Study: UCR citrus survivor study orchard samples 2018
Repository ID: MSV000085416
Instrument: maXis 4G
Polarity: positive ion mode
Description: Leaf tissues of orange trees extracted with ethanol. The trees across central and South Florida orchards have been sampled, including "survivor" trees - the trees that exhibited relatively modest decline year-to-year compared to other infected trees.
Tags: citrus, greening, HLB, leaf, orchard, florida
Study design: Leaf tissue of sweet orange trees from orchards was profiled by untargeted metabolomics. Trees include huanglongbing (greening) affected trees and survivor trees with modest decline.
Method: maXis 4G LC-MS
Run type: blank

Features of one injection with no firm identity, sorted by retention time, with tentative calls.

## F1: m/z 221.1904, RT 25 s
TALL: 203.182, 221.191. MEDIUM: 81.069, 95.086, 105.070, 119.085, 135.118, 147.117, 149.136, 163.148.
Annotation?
Composition C15H25O+; not identified further.
Ranked candidates for C15H24O [M+H]+: b-Caryophyllene oxide, C=C1CCC2OC2(C)CCC2C1CC2(C)C: 0.24 | not listed: 0.76

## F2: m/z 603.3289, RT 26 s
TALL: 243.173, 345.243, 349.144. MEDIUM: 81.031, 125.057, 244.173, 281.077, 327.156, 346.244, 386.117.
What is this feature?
Formula: undetermined. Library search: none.

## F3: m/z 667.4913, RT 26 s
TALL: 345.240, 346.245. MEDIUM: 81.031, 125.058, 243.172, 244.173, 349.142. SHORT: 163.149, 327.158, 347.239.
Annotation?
Ion formula probably C40H68NaO6+.

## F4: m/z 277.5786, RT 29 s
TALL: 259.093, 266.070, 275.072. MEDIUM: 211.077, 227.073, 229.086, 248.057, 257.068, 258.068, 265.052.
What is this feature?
Formula: undetermined. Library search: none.

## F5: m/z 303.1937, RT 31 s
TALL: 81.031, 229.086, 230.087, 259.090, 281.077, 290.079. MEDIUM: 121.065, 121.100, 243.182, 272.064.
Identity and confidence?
Formula: undetermined. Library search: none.

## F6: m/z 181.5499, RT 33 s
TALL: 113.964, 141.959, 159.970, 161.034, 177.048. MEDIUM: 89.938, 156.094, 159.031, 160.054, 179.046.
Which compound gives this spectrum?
Reads as inorganic or metal-containing ion. A better scan would help confirm this.

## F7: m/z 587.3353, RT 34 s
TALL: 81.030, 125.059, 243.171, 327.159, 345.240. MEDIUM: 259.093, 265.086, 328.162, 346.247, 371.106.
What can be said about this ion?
Fragment formulas: 345.240 C20H34NaO3+, 265.086 C17H13O3+, 243.171 C15H24NaO+. Likely formula C35H48O6 ([M+Na]+, ion C35H48NaO6+).

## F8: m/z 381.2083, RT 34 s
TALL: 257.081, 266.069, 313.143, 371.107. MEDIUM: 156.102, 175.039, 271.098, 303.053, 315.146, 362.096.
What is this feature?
Ion formula probably C24H29O4+. A better scan would help confirm this. Much of the strong signal is not assigned to this ion.
